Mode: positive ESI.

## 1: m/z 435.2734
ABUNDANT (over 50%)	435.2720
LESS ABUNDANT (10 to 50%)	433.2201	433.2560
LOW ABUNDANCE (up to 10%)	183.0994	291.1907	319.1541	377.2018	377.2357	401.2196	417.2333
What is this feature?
Best ion formula, uncertain: C23H40NaO6+. A better scan would help confirm this. Elutes at 3.9 min.

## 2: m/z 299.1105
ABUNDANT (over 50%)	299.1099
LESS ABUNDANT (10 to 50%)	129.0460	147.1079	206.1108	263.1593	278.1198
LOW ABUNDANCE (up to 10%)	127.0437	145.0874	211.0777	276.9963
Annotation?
Best ion formula, uncertain: C12H20NaO7+. A better scan would help confirm this. Elutes at 3.6 min.

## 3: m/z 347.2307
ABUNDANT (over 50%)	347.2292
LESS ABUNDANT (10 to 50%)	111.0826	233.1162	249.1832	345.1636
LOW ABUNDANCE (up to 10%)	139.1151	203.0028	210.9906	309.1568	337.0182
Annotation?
Best ion formula, uncertain: C18H32N2NaO3+. Another ion of the same compound would help confirm this. Elutes at 3.8 min.

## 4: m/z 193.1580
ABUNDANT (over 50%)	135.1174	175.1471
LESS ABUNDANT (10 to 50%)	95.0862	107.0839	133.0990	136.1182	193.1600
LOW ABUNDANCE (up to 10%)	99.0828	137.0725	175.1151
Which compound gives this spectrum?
The ion is C13H21O+. Elutes at 3.7 min.

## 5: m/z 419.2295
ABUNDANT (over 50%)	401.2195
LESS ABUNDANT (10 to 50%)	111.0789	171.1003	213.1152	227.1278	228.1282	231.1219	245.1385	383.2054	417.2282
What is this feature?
Best ion formula, uncertain: C21H31N4O5+. A better scan would help confirm this. Elutes at 3.9 min.

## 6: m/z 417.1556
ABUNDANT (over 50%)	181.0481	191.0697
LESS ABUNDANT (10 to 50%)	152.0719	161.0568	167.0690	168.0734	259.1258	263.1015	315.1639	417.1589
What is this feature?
Best ion formula, uncertain: C22H25O8+. A better scan would help confirm this. Elutes at 3.7 min.

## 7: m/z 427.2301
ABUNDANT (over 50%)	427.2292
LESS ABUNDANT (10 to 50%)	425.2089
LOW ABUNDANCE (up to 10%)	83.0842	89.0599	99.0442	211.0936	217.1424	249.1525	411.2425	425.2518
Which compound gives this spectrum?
Best ion formula, uncertain: C20H36NaO8+. A better scan would help confirm this. Elutes at 4.0 min.

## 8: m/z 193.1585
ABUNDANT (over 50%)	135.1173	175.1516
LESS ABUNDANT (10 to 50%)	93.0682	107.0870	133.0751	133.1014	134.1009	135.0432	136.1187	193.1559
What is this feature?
The ion is C13H21O+. A better scan would help confirm this. Elutes at 3.7 min.

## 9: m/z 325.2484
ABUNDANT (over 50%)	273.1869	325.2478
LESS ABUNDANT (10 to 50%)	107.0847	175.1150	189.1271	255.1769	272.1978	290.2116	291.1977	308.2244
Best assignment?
Best ion formula, uncertain: C18H33N2O3+. Elutes at 3.7 min.

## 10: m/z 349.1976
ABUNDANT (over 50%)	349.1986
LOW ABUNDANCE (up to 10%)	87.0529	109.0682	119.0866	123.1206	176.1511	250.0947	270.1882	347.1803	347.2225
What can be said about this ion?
Best ion formula, uncertain: C18H30NaO5+. A better scan would help confirm this. Elutes at 3.8 min.

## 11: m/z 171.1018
ABUNDANT (over 50%)	171.1017 [C9H15O3+ (precursor)]
LESS ABUNDANT (10 to 50%)	81.0713	85.0636 [C5H9O+ (C4H6O2 lost)]	99.0426	101.0216	107.0856 [C8H11+ (CH2O2 + H2O lost)]	111.0435 [C6H7O2+ (C3H8O lost)]	125.0953 [C8H13O+ (CH2O2 lost)]	153.0910 [C9H13O2+ (H2O lost)]
LOW ABUNDANCE (up to 10%)	79.0549
Annotation?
Ion C9H15O3+, likely [M+H]+ of C9H14O3; structure open. A better scan would help confirm this. Confidence 0.82. Elutes at 3.9 min.
Chance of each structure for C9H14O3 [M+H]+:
4-methoxy-2-propyl-2,3-dihydropyran-6-one, CCCC1CC(OC)=CC(=O)O1 0.10
something else 0.90

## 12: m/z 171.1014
ABUNDANT (over 50%)	99.0439 [C5H7O2+ (C4H8O lost)]	107.0849 [C8H11+ (CH2O2 + H2O lost)]	171.0997 [C9H15O3+ (precursor)]
LESS ABUNDANT (10 to 50%)	85.0636 [C5H9O+ (C4H6O2 lost)]	101.0216	108.0873	111.0425	115.0382 [C5H7O3+ (C4H8 lost)]	125.0943	135.0804 [C9H11O+ (2 H2O lost)]
Which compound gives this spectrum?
Ion C9H15O3+, likely [M+H]+ of C9H14O3; structure open. A better scan would help confirm this. Confidence 0.82. Elutes at 3.8 min.
Chance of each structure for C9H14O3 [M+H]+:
4-methoxy-2-propyl-2,3-dihydropyran-6-one, CCCC1CC(OC)=CC(=O)O1 0.10
something else 0.90

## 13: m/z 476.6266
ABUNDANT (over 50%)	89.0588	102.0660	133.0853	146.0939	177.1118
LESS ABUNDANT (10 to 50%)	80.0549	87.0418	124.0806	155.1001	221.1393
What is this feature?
Small ions: 133.0853 C6H13O3+, 102.0660 C3H8N3O+, 89.0588 C4H9O2+. Elutes at 3.6 min.

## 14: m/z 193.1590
ABUNDANT (over 50%)	135.1173 [C10H15+ (C3H6O lost)]
LESS ABUNDANT (10 to 50%)	93.0701 [C7H9+]	107.0842 [C8H11+ (C5H10O lost)]	119.0876	133.0986	147.1168 [C11H15+ (C2H6O lost)]	175.1100	175.1478 [C13H19+ (H2O lost)]	193.1588 [C13H21O+ (precursor)]
LOW ABUNDANCE (up to 10%)	176.1580
Which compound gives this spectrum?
Ion C13H21O+, likely [M+H]+ of C13H20O; structure open. A better scan would help confirm this. Confidence 0.74. Elutes at 3.7 min.
Chance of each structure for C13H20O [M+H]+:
1-(3-methyl-6-prop-1-en-2-ylcyclohex-2-en-1-yl)propan-2-one, C=C(C)C1CCC(C)=CC1CC(C)=O 0.08
CC(=O)CCC1=C(C)C=CCC1(C)C 0.07
something else 0.85

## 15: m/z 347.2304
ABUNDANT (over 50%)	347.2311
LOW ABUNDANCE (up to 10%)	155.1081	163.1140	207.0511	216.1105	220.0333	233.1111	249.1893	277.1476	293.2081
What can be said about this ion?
Best ion formula, uncertain: C18H32N2NaO3+. Another ion of the same compound would help confirm this. Elutes at 3.7 min.

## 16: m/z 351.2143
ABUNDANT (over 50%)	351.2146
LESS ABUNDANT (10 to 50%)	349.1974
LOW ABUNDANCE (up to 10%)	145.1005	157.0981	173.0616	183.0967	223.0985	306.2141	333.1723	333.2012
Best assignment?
Best ion formula, uncertain: C18H32NaO5+. Elutes at 3.5 min.

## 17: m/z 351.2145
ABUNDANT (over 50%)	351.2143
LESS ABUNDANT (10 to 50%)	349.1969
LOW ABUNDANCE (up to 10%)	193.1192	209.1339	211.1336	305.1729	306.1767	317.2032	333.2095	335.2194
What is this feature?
Best ion formula, uncertain: C20H31O5+. A better scan would help confirm this. Elutes at 3.6 min.

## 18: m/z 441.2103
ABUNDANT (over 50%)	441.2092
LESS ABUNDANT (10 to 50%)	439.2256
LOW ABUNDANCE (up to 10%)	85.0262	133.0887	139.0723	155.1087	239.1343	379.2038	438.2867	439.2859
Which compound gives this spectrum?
Best ion formula, uncertain: C20H34NaO9+. Another ion of the same compound would help confirm this. Elutes at 3.9 min.

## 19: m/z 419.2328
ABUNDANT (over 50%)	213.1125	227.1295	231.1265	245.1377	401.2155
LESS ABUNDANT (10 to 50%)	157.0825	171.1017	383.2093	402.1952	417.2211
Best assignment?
Losses from the precursor: 2 H2O to 383.2093. Small ions: 171.1017 C9H15O3+. Elutes at 3.9 min.

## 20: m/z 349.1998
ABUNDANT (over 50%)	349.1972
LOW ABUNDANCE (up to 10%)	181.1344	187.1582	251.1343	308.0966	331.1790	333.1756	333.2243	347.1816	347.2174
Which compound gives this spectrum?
Unassigned. Elutes at 3.9 min.

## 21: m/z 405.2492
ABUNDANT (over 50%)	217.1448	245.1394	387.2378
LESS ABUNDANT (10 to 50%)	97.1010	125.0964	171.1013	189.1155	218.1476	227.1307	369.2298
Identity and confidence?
Best ion formula, uncertain: C20H37O8+. A better scan would help confirm this. Elutes at 4.0 min.

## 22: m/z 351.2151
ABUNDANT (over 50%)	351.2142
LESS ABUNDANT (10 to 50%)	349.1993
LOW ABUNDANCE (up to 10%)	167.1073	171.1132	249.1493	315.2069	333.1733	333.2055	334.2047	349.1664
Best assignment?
Best ion formula, uncertain: C20H31O5+. A better scan would help confirm this. Elutes at 3.6 min.

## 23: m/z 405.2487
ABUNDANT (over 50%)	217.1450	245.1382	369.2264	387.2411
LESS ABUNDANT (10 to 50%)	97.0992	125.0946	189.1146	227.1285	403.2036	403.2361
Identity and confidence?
Best ion formula, uncertain: C20H37O8+. A better scan would help confirm this. Elutes at 4.0 min.

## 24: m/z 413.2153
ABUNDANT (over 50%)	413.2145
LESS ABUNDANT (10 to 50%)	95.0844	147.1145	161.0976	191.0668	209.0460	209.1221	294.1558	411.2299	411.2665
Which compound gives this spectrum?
Best ion formula, uncertain: C21H33O8+. A better scan would help confirm this. Elutes at 3.8 min.

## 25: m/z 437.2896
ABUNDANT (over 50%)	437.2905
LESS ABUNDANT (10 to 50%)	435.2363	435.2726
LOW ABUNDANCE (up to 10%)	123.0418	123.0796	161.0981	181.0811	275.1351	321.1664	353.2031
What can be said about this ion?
Best ion formula, uncertain: C25H41O6+. A better scan would help confirm this. Elutes at 3.8 min.

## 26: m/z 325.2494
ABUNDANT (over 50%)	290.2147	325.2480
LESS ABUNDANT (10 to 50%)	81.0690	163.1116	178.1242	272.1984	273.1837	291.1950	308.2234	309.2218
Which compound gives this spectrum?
The ion is C18H33N2O3+. A better scan would help confirm this. Elutes at 3.8 min.

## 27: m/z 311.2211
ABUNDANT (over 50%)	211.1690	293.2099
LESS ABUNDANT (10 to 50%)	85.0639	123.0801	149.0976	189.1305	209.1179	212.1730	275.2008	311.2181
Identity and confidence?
Best ion formula, uncertain: C18H31O4+. Elutes at 3.6 min.

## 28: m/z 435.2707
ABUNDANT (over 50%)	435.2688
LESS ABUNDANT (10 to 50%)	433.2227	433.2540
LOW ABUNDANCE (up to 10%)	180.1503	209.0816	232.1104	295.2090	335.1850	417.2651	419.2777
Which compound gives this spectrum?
Best ion formula, uncertain: C23H40NaO6+. A better scan would help confirm this. Elutes at 3.8 min.

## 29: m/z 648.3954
ABUNDANT (over 50%)	133.0850 [C6H13O3+]	177.1121 [C8H17O4+]
LESS ABUNDANT (10 to 50%)	89.0587 [C4H9O2+]	199.1268	221.1388	243.1521	265.1608	335.1828 [C19H27O5+]	337.1983 [C19H29O5+]	645.3107
Which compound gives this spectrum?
Best ion formula, uncertain: C32H58NO12+. A better scan would help confirm this. Confidence 0.75. Elutes at 3.5 min.

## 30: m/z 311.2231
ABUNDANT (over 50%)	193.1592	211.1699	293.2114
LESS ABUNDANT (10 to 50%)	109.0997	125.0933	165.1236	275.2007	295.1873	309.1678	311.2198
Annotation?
The ion is C18H31O4+. A better scan would help confirm this. Elutes at 3.6 min.

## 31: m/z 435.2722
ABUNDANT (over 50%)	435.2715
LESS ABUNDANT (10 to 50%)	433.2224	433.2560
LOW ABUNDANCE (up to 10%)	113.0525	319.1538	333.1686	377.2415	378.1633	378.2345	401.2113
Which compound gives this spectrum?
Best ion formula, uncertain: C25H39O6+. A better scan would help confirm this. Elutes at 3.9 min.

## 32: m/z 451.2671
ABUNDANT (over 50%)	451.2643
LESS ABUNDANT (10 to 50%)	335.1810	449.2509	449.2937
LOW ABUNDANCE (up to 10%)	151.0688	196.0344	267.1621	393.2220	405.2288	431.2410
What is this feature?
Best ion formula, uncertain: C23H40NaO7+. A better scan would help confirm this. Elutes at 3.8 min.

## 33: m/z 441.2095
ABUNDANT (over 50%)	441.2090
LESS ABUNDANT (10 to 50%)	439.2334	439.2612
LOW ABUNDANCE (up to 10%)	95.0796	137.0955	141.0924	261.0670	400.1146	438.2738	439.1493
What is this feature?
The ion is C20H34NaO9+. Another ion of the same compound would help confirm this. Elutes at 3.9 min.

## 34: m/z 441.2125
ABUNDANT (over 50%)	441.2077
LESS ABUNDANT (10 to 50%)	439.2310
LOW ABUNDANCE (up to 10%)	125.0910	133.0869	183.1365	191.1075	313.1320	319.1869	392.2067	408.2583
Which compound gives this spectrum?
Best ion formula, uncertain: C21H30N4NaO5+. Another ion of the same compound would help confirm this. Elutes at 4.0 min.
